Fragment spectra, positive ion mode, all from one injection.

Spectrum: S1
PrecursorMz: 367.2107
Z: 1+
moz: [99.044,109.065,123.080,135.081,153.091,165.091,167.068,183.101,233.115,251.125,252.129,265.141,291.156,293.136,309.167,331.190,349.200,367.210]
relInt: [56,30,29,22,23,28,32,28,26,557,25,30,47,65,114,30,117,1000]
Probably not a sample metabolite as such: magnesium adduct ion, MgC16H36O5Cl+. (p = 0.67). Elutes at 3.0 min.

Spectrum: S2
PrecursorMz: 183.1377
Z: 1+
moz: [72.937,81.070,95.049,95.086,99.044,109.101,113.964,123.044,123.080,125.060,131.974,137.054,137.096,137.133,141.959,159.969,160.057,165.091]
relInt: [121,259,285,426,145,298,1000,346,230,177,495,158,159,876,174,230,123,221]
C11H19O2+; most likely C11H18O2 as [M+H]+. No structure assigned. (p = 0.95). Elutes at 3.0 min.
Peaks: m/z 81.070 C6H9+ | m/z 95.049 C6H7O+ | m/z 95.086 C7H11+ | m/z 99.044 C5H7O2+ | m/z 109.101 C8H13+ | m/z 125.060 C7H9O2+ | m/z 137.096 C9H13O+ | m/z 137.133 C10H17+

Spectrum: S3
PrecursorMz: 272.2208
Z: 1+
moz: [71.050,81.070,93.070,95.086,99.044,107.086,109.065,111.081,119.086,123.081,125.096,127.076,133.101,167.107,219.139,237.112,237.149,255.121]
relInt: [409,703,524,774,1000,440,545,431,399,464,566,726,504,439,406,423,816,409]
Ion formula probably C15H30NO3+. (p = 0.56). Elutes at 3.0 min.
Peaks: m/z 71.050 C4H7O+ | m/z 81.070 C6H9+ | m/z 93.070 C7H9+ | m/z 95.086 C7H11+ | m/z 99.044 C5H7O2+ | m/z 107.086 C8H11+ | m/z 109.065 C7H9O+ | m/z 111.081 C7H11O+ | m/z 119.086 C9H11+ | m/z 127.076 C7H11O2+

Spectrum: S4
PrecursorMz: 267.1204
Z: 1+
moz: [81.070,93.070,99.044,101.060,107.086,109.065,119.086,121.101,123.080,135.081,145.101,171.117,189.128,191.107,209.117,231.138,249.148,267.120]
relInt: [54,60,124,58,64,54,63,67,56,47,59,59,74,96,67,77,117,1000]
C12H20NaO5+; most likely C12H20O5 as [M+Na]+. No structure assigned. (p = 0.86). Elutes at 3.0 min.
Peaks: m/z 81.070 C6H9+ | m/z 93.070 C7H9+ | m/z 99.044 C5H7O2+ | m/z 101.060 C5H9O2+ | m/z 107.086 C8H11+ | m/z 109.065 C7H9O+ | m/z 119.086 C9H11+ | m/z 135.081 C9H11O+ | m/z 145.101 C11H13+ | m/z 191.107 C12H15O2+ | m/z 209.117 C12H17O3+ | m/z 267.120 C12H20NaO5+ (precursor)

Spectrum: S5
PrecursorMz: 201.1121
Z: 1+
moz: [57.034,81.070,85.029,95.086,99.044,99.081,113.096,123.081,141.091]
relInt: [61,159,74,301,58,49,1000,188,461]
C10H17O4+; most likely C10H16O4 as [M+H]+. No structure assigned. (p = 0.87). Elutes at 3.0 min.
Peaks: m/z 57.034 C3H5O+ | m/z 81.070 C6H9+ | m/z 85.029 C4H5O2+ | m/z 95.086 C7H11+ | m/z 99.044 C5H7O2+ | m/z 99.081 C6H11O+ | m/z 113.096 C7H13O+ | m/z 141.091 C8H13O2+

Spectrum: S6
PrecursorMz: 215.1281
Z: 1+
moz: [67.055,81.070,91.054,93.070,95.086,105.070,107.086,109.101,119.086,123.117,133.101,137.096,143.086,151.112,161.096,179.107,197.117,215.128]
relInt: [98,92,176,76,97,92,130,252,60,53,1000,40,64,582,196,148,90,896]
A weak lead: FA 11:2;O2, C11H18O4, [M+H]+. (p = 0.64). Elutes at 3.1 min.
Peaks: m/z 67.055 C5H7+ | m/z 81.070 C6H9+ | m/z 91.054 C7H7+ | m/z 93.070 C7H9+ | m/z 95.086 C7H11+ | m/z 105.070 C8H9+ | m/z 107.086 C8H11+ | m/z 109.101 C8H13+ | m/z 119.086 C9H11+ | m/z 123.117 C9H15+ | m/z 143.086 C11H11+ | m/z 151.112 C10H15O+ | m/z 161.096 C11H13O+ | m/z 179.107 C11H15O2+ | m/z 197.117 C11H17O3+ | m/z 215.128 C11H19O4+ (precursor)

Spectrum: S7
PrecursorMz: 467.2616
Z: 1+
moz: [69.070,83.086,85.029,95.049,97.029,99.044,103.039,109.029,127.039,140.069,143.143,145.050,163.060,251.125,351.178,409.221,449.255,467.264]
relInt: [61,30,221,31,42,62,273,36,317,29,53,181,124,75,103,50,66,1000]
C23H40NaO8+; most likely C23H40O8 as [M+Na]+. No structure assigned. This scan alone may not settle the call. (p = 0.76). Elutes at 3.1 min.
Peaks: m/z 69.070 C5H9+ | m/z 83.086 C6H11+ | m/z 85.029 C4H5O2+ | m/z 95.049 C6H7O+ | m/z 97.029 C5H5O2+ | m/z 99.044 C5H7O2+ | m/z 103.039 C4H7O3+ | m/z 109.029 C6H5O2+ | m/z 127.039 C6H7O3+ | m/z 143.143 C9H19O+ | m/z 145.050 C6H9O4+ | m/z 163.060 C6H11O5+ | m/z 251.125 C12H20NaO4+ | m/z 351.178 C17H28NaO6+ | m/z 467.264 C23H40NaO8+ (precursor)

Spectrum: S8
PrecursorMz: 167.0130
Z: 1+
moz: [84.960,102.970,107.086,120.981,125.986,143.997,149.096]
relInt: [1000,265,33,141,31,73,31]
Reads as inorganic or metal-containing ion. (p = 0.80). Elutes at 3.1 min.

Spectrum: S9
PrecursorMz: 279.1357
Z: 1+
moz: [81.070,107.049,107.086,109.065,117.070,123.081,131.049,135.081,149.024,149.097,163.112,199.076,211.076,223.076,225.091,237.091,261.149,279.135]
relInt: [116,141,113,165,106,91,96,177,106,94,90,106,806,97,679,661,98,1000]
Small ions: 149.097 C10H13O+, 135.081 C9H11O+, 117.070 C9H9+, 109.065 C7H9O+, 107.086 C8H11+, 107.049 C7H7O+, 81.070 C6H9+. Elutes at 3.1 min.

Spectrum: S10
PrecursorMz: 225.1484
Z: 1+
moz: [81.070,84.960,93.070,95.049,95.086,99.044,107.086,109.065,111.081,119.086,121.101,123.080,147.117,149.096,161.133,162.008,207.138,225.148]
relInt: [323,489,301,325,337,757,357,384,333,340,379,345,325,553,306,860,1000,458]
C13H21O3+; most likely C13H20O3 as [M+H]+. No structure assigned. (p = 0.88). Elutes at 3.1 min.
Peaks: m/z 81.070 C6H9+ | m/z 93.070 C7H9+ | m/z 95.049 C6H7O+ | m/z 95.086 C7H11+ | m/z 99.044 C5H7O2+ | m/z 107.086 C8H11+ | m/z 109.065 C7H9O+ | m/z 111.081 C7H11O+ | m/z 119.086 C9H11+ | m/z 147.117 C11H15+ | m/z 149.096 C10H13O+ | m/z 161.133 C12H17+ | m/z 207.138 C13H19O2+ | m/z 225.148 C13H21O3+ (precursor)

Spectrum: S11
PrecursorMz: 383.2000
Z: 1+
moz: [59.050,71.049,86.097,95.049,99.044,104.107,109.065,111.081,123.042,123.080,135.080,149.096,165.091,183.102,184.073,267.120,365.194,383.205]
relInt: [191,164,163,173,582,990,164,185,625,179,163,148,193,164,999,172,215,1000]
Small ions: 149.096 C10H13O+, 111.081 C7H11O+, 109.065 C7H9O+, 104.107 C5H14NO+, 99.044 C5H7O2+, 95.049 C6H7O+, 86.097 C5H12N+, 71.049 C4H7O+, 59.050 C3H7O+. Elutes at 3.1 min.

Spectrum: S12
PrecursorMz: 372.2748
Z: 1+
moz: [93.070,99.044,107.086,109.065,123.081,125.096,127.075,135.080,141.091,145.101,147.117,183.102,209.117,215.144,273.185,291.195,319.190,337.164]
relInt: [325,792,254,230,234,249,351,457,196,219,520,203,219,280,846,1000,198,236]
C20H38NO5+; most likely C20H34O5 as [M+NH4]+. No structure assigned. This scan alone may not settle the call. (p = 0.78). Elutes at 3.2 min.
Peaks: m/z 93.070 C7H9+ | m/z 99.044 C5H7O2+ | m/z 107.086 C8H11+ | m/z 109.065 C7H9O+ | m/z 127.075 C7H11O2+ | m/z 135.080 C9H11O+ | m/z 141.091 C8H13O2+ | m/z 145.101 C11H13+ | m/z 147.117 C11H15+ | m/z 183.102 C10H15O3+ | m/z 273.185 C18H25O2+ | m/z 291.195 C18H27O3+

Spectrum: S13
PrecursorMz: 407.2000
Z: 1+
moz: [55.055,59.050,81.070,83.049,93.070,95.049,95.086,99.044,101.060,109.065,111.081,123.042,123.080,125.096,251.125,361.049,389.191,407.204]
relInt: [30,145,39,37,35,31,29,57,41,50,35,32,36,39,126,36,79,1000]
Mass differences fit H2O to 389.191. Small ions: 111.081 C7H11O+, 101.060 C5H9O2+, 95.086 C7H11+, 95.049 C6H7O+, 93.070 C7H9+, 83.049 C5H7O+, 81.070 C6H9+, 59.050 C3H7O+, 55.055 C4H7+. Elutes at 3.2 min.

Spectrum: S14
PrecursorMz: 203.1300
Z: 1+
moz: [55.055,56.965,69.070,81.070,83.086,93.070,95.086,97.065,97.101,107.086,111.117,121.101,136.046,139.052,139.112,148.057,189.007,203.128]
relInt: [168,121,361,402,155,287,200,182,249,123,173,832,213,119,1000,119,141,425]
C10H19O4+; most likely C10H18O4 as [M+H]+. No structure assigned. (p = 0.85). Elutes at 3.2 min.
Peaks: m/z 55.055 C4H7+ | m/z 69.070 C5H9+ | m/z 81.070 C6H9+ | m/z 83.086 C6H11+ | m/z 93.070 C7H9+ | m/z 95.086 C7H11+ | m/z 97.065 C6H9O+ | m/z 97.101 C7H13+ | m/z 107.086 C8H11+ | m/z 111.117 C8H15+ | m/z 139.112 C9H15O+ | m/z 203.128 C10H19O4+ (precursor)

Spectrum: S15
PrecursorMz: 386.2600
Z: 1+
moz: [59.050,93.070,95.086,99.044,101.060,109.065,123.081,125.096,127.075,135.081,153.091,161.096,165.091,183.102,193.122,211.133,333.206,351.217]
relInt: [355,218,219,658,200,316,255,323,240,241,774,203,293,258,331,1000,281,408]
Small ions: 135.081 C9H11O+, 127.075 C7H11O2+, 109.065 C7H9O+, 99.044 C5H7O2+, 95.086 C7H11+, 93.070 C7H9+, 59.050 C3H7O+. Elutes at 3.2 min.

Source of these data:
Organism or sample type: Homo sapiens
Instrument: Q Exactive
Sample metadata: clinical group: healthy; material: nasal cavity; extract: ethanol-water (9:1); method: C18 positive ESI, Q Exactive
Project: Amerindians UrbanizationGradient
